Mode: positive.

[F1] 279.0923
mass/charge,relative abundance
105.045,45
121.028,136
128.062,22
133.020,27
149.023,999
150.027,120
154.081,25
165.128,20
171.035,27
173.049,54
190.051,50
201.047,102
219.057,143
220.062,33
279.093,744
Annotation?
The ion is C18H16OP+. Some main peaks are unassigned, so the spectrum may be mixed. Retention 1950 s.

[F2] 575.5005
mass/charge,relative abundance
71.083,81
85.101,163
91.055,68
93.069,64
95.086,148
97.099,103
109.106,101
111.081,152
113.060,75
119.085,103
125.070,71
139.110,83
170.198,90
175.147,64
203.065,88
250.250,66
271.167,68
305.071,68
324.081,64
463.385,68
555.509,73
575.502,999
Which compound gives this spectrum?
Best ion formula, uncertain: C37H67O4+. A better scan would help confirm this. Retention 1950 s.

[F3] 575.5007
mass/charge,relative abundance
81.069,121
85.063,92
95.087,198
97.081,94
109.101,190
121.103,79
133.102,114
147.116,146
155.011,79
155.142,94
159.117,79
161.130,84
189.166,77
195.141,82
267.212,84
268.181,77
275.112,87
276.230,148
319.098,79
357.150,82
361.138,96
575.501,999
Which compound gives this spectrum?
Best ion formula, uncertain: C37H67O4+. A better scan would help confirm this. Retention 1951 s.

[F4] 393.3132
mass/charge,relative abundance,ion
69.070,40,C5H9+
83.086,18,C6H11+
109.102,18,C8H13+
145.101,18,C11H13+
155.086,20,C12H11+
157.103,20,
169.102,19,C13H13+
170.108,33,C13H14+•
171.115,24,
173.096,23,C12H13O+
181.102,19,C14H13+
183.117,35,C14H15+
197.132,39,C15H17+
199.112,32,C14H15O+
209.132,46,C16H17+
211.148,16,C16H19+
224.155,31,C17H20+•
253.159,138,C18H21O+
267.173,24,
268.182,281,C19H24O+•
269.186,62,
393.315,999,precursor
Annotation?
Best ion formula, uncertain: C28H41O+. A better scan would help confirm this. Confidence 0.89. Retention 1951 s.
Ranked candidates for C28H40O [M+H]+: 33% Ergosta-4,6,8(14),22-tetraen-3-one, CC(C)C(C)C=CC(C)C1CCC2=C3C=CC4=CC(=O)CCC4(C)C3CCC21C | 67% other

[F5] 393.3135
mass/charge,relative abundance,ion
69.070,36,C5H9+
95.086,24,C7H11+
109.102,34,C8H13+
155.086,24,C12H11+
157.102,29,C12H13+
159.081,28,C11H11O+
169.101,29,C13H13+
170.109,25,C13H14+•
181.102,28,C14H13+
183.117,31,C14H15+
195.117,22,C15H15+
197.132,29,C15H17+
209.132,68,C16H17+
211.112,23,C15H15O+
211.148,26,C16H19+
235.148,23,C18H19+
253.159,113,C18H21O+
254.163,27,
267.175,32,C19H23O+
268.182,223,C19H24O+•
269.188,54,
393.315,999,precursor
Best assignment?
C28H41O+; most likely C28H40O as [M+H]+. No structure assigned. Confidence 0.74. Retention 1953 s.
Ranked candidates for C28H40O [M+H]+: 24% Ergosta-4,6,8(14),22-tetraen-3-one, CC(C)C(C)C=CC(C)C1CCC2=C3C=CC4=CC(=O)CCC4(C)C3CCC21C | 76% other

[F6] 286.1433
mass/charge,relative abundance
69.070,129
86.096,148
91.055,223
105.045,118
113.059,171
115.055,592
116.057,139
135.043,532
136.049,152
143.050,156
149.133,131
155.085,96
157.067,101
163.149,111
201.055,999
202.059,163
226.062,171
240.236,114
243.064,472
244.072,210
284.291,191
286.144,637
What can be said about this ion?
Tentatively Piperine, O=C(C=CC=Cc1ccc2c(c1)OCO2)N1CCCCC1 (C17H19NO3, [M+H]+). Retention 1955 s.

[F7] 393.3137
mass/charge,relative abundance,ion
69.070,46,C5H9+
109.102,18,C8H13+
131.086,17,C10H11+
143.085,21,C11H11+
145.101,17,C11H13+
155.086,20,C12H11+
157.101,32,C12H13+
169.101,18,C13H13+
170.108,20,
183.116,38,C14H15+
197.132,31,C15H17+
199.111,29,C14H15O+
209.133,50,C16H17+
211.112,17,C15H15O+
211.149,18,C16H19+
235.147,16,C18H19+
253.158,132,C18H21O+
254.163,20,
267.175,35,C19H23O+
268.182,244,C19H24O+•
269.187,60,
393.314,999,precursor
What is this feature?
Best ion formula, uncertain: C28H41O+. A better scan would help confirm this. Confidence 0.87. Retention 1956 s.
Ranked candidates for C28H40O [M+H]+: 33% Ergosta-4,6,8(14),22-tetraen-3-one, CC(C)C(C)C=CC(C)C1CCC2=C3C=CC4=CC(=O)CCC4(C)C3CCC21C | 67% other

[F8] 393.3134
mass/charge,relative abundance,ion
69.070,35,C5H9+
97.065,21,C6H9O+
155.086,23,C12H11+
157.102,17,C12H13+
159.080,16,C11H11O+
169.101,17,C13H13+
170.109,18,
173.096,24,C12H13O+
181.101,18,C14H13+
183.117,26,C14H15+
195.117,16,C15H15+
197.133,23,C15H17+
199.112,23,C14H15O+
209.132,46,C16H17+
214.136,16,
224.155,20,
253.158,99,C18H21O+
254.162,24,
267.175,19,C19H23O+
268.182,229,C19H24O+•
269.186,61,
393.315,999,precursor
Identity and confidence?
Best ion formula, uncertain: C28H41O+. A better scan would help confirm this. Confidence 0.87. Retention 1957 s.
Ranked candidates for C28H40O [M+H]+: 33% Ergosta-4,6,8(14),22-tetraen-3-one, CC(C)C(C)C=CC(C)C1CCC2=C3C=CC4=CC(=O)CCC4(C)C3CCC21C | 67% other

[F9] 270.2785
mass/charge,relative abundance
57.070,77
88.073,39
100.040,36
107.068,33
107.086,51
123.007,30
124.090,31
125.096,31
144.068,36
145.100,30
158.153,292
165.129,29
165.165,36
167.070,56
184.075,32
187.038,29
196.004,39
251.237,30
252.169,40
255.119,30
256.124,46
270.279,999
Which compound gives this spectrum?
Small ions: 57.070 C4H9+. No formula scored well. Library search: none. Retention 1958 s.

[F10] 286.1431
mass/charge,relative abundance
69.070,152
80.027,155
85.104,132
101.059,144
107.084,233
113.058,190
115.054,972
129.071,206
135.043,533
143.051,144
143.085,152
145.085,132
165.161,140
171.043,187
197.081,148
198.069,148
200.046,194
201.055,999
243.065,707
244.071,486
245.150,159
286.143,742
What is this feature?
The ion is C17H20NO3+. Retention 1959 s.

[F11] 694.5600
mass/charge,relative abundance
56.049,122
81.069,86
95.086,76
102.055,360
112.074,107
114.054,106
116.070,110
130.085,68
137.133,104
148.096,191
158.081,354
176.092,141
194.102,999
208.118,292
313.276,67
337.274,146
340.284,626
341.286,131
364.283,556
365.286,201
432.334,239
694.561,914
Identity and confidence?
Small ions: 158.081 C7H12NO3+, 137.133 C10H17+, 102.055 C4H8NO2+, 95.086 C7H11+, 56.049 C3H6N+. No formula scored well. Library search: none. Retention 1959 s.

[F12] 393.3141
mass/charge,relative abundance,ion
69.070,30,C5H9+
95.085,19,C7H11+
97.065,19,C6H9O+
109.101,30,C8H13+
145.102,23,C11H13+
155.085,20,C12H11+
157.102,20,C12H13+
169.101,29,C13H13+
170.108,21,
171.117,18,C13H15+
181.101,22,C14H13+
183.116,34,C14H15+
197.133,35,C15H17+
209.132,65,C16H17+
224.156,31,C17H20+•
235.148,19,C18H19+
253.158,115,C18H21O+
254.163,23,
267.174,41,C19H23O+
268.181,225,C19H24O+•
269.187,52,
393.315,999,precursor
What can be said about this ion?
C28H41O+; most likely C28H40O as [M+H]+. No structure assigned. Confidence 0.75. Retention 1960 s.
Ranked candidates for C28H40O [M+H]+: 24% Ergosta-4,6,8(14),22-tetraen-3-one, CC(C)C(C)C=CC(C)C1CCC2=C3C=CC4=CC(=O)CCC4(C)C3CCC21C | 76% other

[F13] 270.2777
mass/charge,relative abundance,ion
57.070,36,C4H9+
57.079,36,
60.045,29,C2H6NO+
60.055,34,
83.085,27,C6H11+
93.071,34,C7H9+
95.085,48,C7H11+
97.104,35,
102.091,42,C5H12NO+
104.064,35,
117.071,41,
123.117,27,C9H15+
133.027,32,
139.038,28,
158.154,379,C9H20NO+
159.156,47,
169.067,27,
201.054,34,
211.058,34,
239.051,27,
253.091,32,
270.279,999,precursor
What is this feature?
Best ion formula, uncertain: C17H36NO+. Confidence 0.66. Retention 1960 s.

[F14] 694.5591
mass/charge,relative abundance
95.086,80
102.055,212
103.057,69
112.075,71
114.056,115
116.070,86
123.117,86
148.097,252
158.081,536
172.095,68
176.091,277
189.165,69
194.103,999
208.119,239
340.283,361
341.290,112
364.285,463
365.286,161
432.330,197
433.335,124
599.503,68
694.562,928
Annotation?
Small ions: 158.081 C7H12NO3+, 148.097 C6H14NO3+, 123.117 C9H15+, 116.070 C5H10NO2+, 112.075 C6H10NO+, 102.055 C4H8NO2+. No formula scored well. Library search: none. Retention 1960 s.

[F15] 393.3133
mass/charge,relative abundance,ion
69.070,31,C5H9+
95.085,19,C7H11+
97.065,34,C6H9O+
109.101,19,C8H13+
145.102,20,C11H13+
155.086,23,C12H11+
159.081,19,C11H11O+
170.109,21,
171.117,23,C13H15+
181.102,23,C14H13+
183.117,27,C14H15+
195.117,19,C15H15+
197.133,34,C15H17+
199.113,29,C14H15O+
209.133,58,C16H17+
215.142,19,
224.156,31,C17H20+•
253.159,118,C18H21O+
267.174,27,C19H23O+
268.182,241,C19H24O+•
269.187,48,
393.315,999,precursor
Annotation?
Best ion formula, uncertain: C28H41O+. A better scan would help confirm this. Confidence 0.89. Retention 1960 s.
Ranked candidates for C28H40O [M+H]+: 33% Ergosta-4,6,8(14),22-tetraen-3-one, CC(C)C(C)C=CC(C)C1CCC2=C3C=CC4=CC(=O)CCC4(C)C3CCC21C | 67% other

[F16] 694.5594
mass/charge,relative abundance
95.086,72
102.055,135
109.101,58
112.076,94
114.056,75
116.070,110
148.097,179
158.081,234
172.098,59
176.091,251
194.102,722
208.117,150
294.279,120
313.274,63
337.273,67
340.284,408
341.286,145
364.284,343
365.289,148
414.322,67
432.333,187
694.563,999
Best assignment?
Formula candidates: C41H76NO7+, score 0.87. If right, neutral C41H75NO7, [M+H]+. Assuming C41H76NO7+: assigned ions: 432.333 C23H46NO6+, 414.322 C23H44NO5+, 364.284 C22H38NO3+, 340.284 C20H38NO3+, 337.273 C21H37O3+, 313.274 C19H37O3+, 294.279 C19H36NO+, 194.102 C7H16NO5+, 176.091 C7H14NO4+, 158.081 C7H12NO3+, 148.097 C6H14NO3+, 116.070 C5H10NO2+, 112.076 C6H10NO+, 109.101 C8H13+, 102.055 C4H8NO2+, 95.086 C7H11+. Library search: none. Retention 1961 s.

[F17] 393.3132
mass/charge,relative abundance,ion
69.069,38,C5H9+
95.086,28,C7H11+
109.102,25,C8H13+
155.086,23,C12H11+
157.101,21,C12H13+
159.081,19,C11H11O+
169.102,18,C13H13+
173.096,21,C12H13O+
181.101,29,C14H13+
183.117,30,C14H15+
197.133,24,C15H17+
199.112,30,C14H15O+
209.133,50,C16H17+
211.149,19,C16H19+
223.149,18,C17H19+
224.156,27,C17H20+•
235.147,20,C18H19+
253.159,115,C18H21O+
267.176,26,
268.182,269,C19H24O+•
269.188,84,
393.316,999,precursor
Annotation?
Best ion formula, uncertain: C28H41O+. A better scan would help confirm this. Confidence 0.89. Retention 1961 s.
Ranked candidates for C28H40O [M+H]+: 33% Ergosta-4,6,8(14),22-tetraen-3-one, CC(C)C(C)C=CC(C)C1CCC2=C3C=CC4=CC(=O)CCC4(C)C3CCC21C | 67% other

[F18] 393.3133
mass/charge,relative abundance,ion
69.070,25,C5H9+
95.086,20,C7H11+
97.065,27,C6H9O+
155.085,32,C12H11+
157.101,20,C12H13+
159.081,16,C11H11O+
169.101,18,C13H13+
170.108,29,C13H14+•
171.116,17,C13H15+
183.116,37,C14H15+
197.131,21,
199.111,24,C14H15O+
209.132,72,C16H17+
214.134,18,
224.155,31,C17H20+•
235.148,18,C18H19+
253.158,109,C18H21O+
254.161,23,
267.175,32,C19H23O+
268.182,231,C19H24O+•
269.187,51,
393.315,999,precursor
Which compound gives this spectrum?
C28H41O+; most likely C28H40O as [M+H]+. No structure assigned. Confidence 0.75. Retention 1962 s.
Ranked candidates for C28H40O [M+H]+: 24% Ergosta-4,6,8(14),22-tetraen-3-one, CC(C)C(C)C=CC(C)C1CCC2=C3C=CC4=CC(=O)CCC4(C)C3CCC21C | 76% other

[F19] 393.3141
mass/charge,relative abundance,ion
69.070,48,C5H9+
95.086,18,C7H11+
97.065,18,C6H9O+
109.101,23,C8H13+
157.101,27,C12H13+
159.080,18,C11H11O+
170.109,22,C13H14+•
171.115,18,
173.096,22,C12H13O+
183.117,24,C14H15+
197.132,29,C15H17+
199.111,21,C14H15O+
209.133,46,C16H17+
214.135,18,
224.156,34,C17H20+•
235.148,17,C18H19+
253.159,98,C18H21O+
254.162,25,
267.175,24,C19H23O+
268.182,212,C19H24O+•
269.187,37,
393.315,999,precursor
Annotation?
C28H41O+; most likely C28H40O as [M+H]+. No structure assigned. Confidence 0.75. Retention 1964 s.
Ranked candidates for C28H40O [M+H]+: 24% Ergosta-4,6,8(14),22-tetraen-3-one, CC(C)C(C)C=CC(C)C1CCC2=C3C=CC4=CC(=O)CCC4(C)C3CCC21C | 76% other

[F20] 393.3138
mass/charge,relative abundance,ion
69.070,50,C5H9+
95.086,24,C7H11+
109.101,28,C8H13+
123.117,21,C9H15+
145.101,28,C11H13+
155.085,22,C12H11+
157.101,29,C12H13+
159.081,24,C11H11O+
169.102,32,C13H13+
170.109,32,C13H14+•
171.117,36,C13H15+
173.097,19,C12H13O+
183.117,37,C14H15+
197.132,39,C15H17+
199.112,25,C14H15O+
209.132,60,C16H17+
214.135,25,
253.159,129,C18H21O+
267.174,29,C19H23O+
268.182,273,C19H24O+•
269.187,79,
393.315,999,precursor
Identity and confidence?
Best ion formula, uncertain: C28H41O+. A better scan would help confirm this. Confidence 0.88. Retention 1965 s.
Ranked candidates for C28H40O [M+H]+: 33% Ergosta-4,6,8(14),22-tetraen-3-one, CC(C)C(C)C=CC(C)C1CCC2=C3C=CC4=CC(=O)CCC4(C)C3CCC21C | 67% other

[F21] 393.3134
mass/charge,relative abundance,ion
69.070,43,C5H9+
97.066,18,C6H9O+
109.102,20,C8H13+
155.085,19,C12H11+
157.101,32,C12H13+
169.101,20,C13H13+
170.110,22,
171.118,20,C13H15+
173.097,21,C12H13O+
183.117,41,C14H15+
197.133,35,C15H17+
199.112,28,C14H15O+
209.132,40,C16H17+
214.135,19,
224.155,25,C17H20+•
227.143,17,C16H19O+
253.159,105,C18H21O+
254.163,25,
267.174,33,C19H23O+
268.182,234,C19H24O+•
269.187,50,
393.316,999,precursor
What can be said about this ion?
C28H41O+; most likely C28H40O as [M+H]+. No structure assigned. Confidence 0.76. Retention 1966 s.
Ranked candidates for C28H40O [M+H]+: 50% Ergosta-4,6,8(14),22-tetraen-3-one, CC(C)C(C)C=CC(C)C1CCC2=C3C=CC4=CC(=O)CCC4(C)C3CCC21C | 50% other

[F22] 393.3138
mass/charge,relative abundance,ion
69.069,41,C5H9+
97.065,23,C6H9O+
143.085,22,C11H11+
145.100,20,C11H13+
155.085,25,C12H11+
157.101,24,C12H13+
159.081,19,C11H11O+
169.100,23,C13H13+
170.109,23,
171.117,19,C13H15+
183.117,28,C14H15+
197.132,32,C15H17+
199.111,22,C14H15O+
209.132,58,C16H17+
224.155,33,C17H20+•
235.147,19,C18H19+
253.158,120,C18H21O+
254.163,24,
267.174,21,C19H23O+
268.182,252,C19H24O+•
269.186,61,
393.314,999,precursor
Best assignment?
Best ion formula, uncertain: C28H41O+. A better scan would help confirm this. Confidence 0.88. Retention 1967 s.
Ranked candidates for C28H40O [M+H]+: 33% Ergosta-4,6,8(14),22-tetraen-3-one, CC(C)C(C)C=CC(C)C1CCC2=C3C=CC4=CC(=O)CCC4(C)C3CCC21C | 67% other

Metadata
Sample origin: Stereospermum acuminatissimum
Study design: Dereplication of iridoid-type compounds in an extract of Stereospermum acuminatissimum using GNPS molecular networking.
Dataset: extraction of irridoids from stereospermum genus.
Tags: iridoids
Repository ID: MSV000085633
